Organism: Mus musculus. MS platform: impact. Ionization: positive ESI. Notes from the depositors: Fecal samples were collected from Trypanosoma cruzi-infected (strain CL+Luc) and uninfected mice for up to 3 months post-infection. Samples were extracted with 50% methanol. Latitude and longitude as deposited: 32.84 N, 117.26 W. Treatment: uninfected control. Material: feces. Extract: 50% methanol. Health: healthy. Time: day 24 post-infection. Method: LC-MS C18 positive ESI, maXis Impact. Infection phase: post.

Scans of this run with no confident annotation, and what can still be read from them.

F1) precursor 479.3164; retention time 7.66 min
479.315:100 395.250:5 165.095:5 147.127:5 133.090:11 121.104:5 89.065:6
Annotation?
Best ion formula, uncertain: C29H44NaO4+. This scan alone may not settle the call.

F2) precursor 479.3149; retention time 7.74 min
479.314:100[precursor] 395.260:6 327.198:6[C21H27O3+]
Annotation?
Best ion formula, uncertain: C29H44NaO4+. This scan alone may not settle the call. Confidence 0.70.
Ranked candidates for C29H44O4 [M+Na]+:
Callystatin A, CCC(C=CC1CC=CC(=O)O1)=CC(C)CC=CC(C)=CC(C)C(=O)C(C)C(O)C(C)CC: 0.26
COc1cc(C)c(OC)c(CC=C(C)CCC=C(C)CCCC(C)C(=O)CC2OC2(C)C)c1: 0.04
something else: 0.70

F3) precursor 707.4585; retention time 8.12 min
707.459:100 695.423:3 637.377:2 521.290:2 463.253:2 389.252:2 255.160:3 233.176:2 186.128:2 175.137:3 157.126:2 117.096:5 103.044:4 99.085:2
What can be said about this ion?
Best ion formula, uncertain: C34H68NaO13+. This scan alone may not settle the call.
